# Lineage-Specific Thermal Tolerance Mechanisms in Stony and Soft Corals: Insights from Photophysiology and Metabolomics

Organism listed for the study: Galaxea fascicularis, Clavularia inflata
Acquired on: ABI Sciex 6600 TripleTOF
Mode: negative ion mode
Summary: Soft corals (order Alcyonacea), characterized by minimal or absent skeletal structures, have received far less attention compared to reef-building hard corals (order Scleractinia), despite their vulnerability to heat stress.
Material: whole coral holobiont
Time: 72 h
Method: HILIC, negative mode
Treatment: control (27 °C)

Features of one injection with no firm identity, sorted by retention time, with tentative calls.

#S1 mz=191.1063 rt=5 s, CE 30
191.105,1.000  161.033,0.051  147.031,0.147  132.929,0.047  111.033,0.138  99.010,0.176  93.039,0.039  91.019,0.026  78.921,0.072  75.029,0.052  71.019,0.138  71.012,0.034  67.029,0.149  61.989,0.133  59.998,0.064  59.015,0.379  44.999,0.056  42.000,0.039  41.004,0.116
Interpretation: Small ions: 59.015 C2H3O2-, 41.004 C2HO-. Formula: undetermined. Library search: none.

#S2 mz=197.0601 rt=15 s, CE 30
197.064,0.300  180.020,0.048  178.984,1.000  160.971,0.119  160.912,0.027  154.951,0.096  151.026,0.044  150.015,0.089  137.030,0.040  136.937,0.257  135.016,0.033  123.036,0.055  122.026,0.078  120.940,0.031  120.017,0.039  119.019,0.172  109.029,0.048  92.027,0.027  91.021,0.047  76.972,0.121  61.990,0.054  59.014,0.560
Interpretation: Likely formula C13H10O2 ([M-H]-, ion C13H9O2-). Much of the strong signal is not assigned to this ion. The spectrum may be mixed.

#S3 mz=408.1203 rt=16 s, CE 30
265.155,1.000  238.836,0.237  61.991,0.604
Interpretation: Ion formula probably C20H23O7S-. What was isolated is the M+1 isotope of that ion.

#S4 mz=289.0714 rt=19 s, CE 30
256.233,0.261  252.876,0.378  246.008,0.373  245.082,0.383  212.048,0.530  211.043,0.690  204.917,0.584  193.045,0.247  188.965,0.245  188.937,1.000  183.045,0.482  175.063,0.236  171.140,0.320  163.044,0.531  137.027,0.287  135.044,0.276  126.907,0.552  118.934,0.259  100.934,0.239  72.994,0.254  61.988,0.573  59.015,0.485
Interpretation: Ion formula probably C15H13O6-.

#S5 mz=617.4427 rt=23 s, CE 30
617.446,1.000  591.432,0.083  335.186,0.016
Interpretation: Ion formula probably C37H61O7-. This ion alone may not settle the call.

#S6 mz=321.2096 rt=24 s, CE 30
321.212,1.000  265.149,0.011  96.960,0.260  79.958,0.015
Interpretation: [M-H]- of C16H34O4S; a weak lead is Hexadecyl sulfate, CCCCCCCCCCCCCCCCOS(=O)(=O)O or something close to it. Confidence 0.56.
Possible structures for C16H34O4S [M-H]- (probability): Hexadecyl sulfate, CCCCCCCCCCCCCCCCOS(=O)(=O)O (0.40); 2-hexyldecyl hydrogen sulfate, CCCCCCCCC(CCCCCC)COS(=O)(=O)O (0.05); 13-methylpentadecyl hydrogen sulfate, CCC(C)CCCCCCCCCCCCOS(=O)(=O)O (0.04); 8-methylpentadecyl hydrogen sulfate, CCCCCCCC(C)CCCCCCCOS(=O)(=O)O (0.04); 4-methylpentadecyl hydrogen sulfate, CCCCCCCCCCCC(C)CCCOS(=O)(=O)O (0.04); not listed (0.43)
Assigned peaks: m/z 96.960 HO4S-; m/z 265.149 C12H25O4S- loss of C4H8; m/z 321.212 precursor

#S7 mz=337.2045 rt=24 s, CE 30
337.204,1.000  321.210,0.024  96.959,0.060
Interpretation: Ion formula probably C16H33O5S-. This ion alone may not settle the call. Confidence 0.57.
Assigned peaks: m/z 96.959 HO4S-; m/z 337.204 precursor

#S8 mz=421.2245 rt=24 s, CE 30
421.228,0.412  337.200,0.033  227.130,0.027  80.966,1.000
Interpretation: Tentatively Docusate, CCCCC(CC)COC(=O)CC(C(=O)OCC(CC)CCCC)S(=O)(=O)O (C20H38O7S, [M-H]-). Likely class: Fatty Acyls. Confidence 0.52.
Possible structures for C20H38O7S [M-H]- (probability): Docusate, CCCCC(CC)COC(=O)CC(C(=O)OCC(CC)CCCC)S(=O)(=O)O (0.52); CC(COC(=O)CC(C(=O)OCC(C)CC(C)(C)C)S(=O)(=O)O)CC(C)(C)C (0.09); 1,4-dioctoxy-1,4-dioxobutane-2-sulfonic acid, CCCCCCCCOC(=O)CC(C(=O)OCCCCCCCC)S(=O)(=O)O (0.08); 1,4-di(octan-4-yloxy)-1,4-dioxobutane-2-sulfonic acid, CCCCC(CCC)OC(=O)CC(C(=O)OC(CCC)CCCC)S(=O)(=O)O (0.05); 1,4-di(octan-2-yloxy)-1,4-dioxobutane-2-sulfonic acid, CCCCCCC(C)OC(=O)CC(C(=O)OC(C)CCCCCC)S(=O)(=O)O (0.04); not listed (0.22)
Assigned peaks: m/z 80.966 HO3S-; m/z 421.228 precursor

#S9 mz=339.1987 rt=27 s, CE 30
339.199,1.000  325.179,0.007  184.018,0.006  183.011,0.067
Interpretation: Ion formula probably C19H31O3S-. This scan alone may not settle the call.

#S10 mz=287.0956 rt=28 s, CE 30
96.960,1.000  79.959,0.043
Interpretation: Likely formula C13H20O5S ([M-H]-, ion C13H19O5S-). Confidence 0.81.
Assigned peaks: m/z 96.960 HO4S-

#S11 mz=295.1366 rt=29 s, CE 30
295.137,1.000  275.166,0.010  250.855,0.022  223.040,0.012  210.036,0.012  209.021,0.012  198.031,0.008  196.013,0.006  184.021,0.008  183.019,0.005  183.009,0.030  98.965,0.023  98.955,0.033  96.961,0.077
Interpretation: Ion formula C16H23O3S-; adduct and structure open. This ion alone may not settle the call.

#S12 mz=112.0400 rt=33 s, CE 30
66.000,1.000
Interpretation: Ion formula C5H6NO2-; adduct and structure open. This scan alone may not settle the call.

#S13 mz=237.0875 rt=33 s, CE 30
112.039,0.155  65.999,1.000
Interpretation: Likely formula C11H14N2O4 ([M-H]-, ion C11H13N2O4-). This scan alone may not settle the call. Confidence 0.91.
Assigned peaks: m/z 65.999 C3NO-

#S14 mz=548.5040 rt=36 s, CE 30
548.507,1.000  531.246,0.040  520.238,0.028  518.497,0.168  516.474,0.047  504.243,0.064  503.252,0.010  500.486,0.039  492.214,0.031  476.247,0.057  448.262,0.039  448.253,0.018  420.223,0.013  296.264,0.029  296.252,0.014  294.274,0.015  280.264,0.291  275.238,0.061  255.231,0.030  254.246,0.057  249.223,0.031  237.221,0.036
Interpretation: Ion formula probably C35H66NO3-. This ion alone may not settle the call.

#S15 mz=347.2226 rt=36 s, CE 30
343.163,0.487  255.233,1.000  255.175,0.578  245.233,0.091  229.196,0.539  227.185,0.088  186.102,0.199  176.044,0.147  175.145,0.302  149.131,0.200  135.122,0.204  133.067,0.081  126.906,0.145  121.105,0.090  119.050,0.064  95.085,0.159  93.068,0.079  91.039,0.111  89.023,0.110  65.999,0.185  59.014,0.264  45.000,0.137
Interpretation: Ion formula C21H31O4-; adduct and structure open.
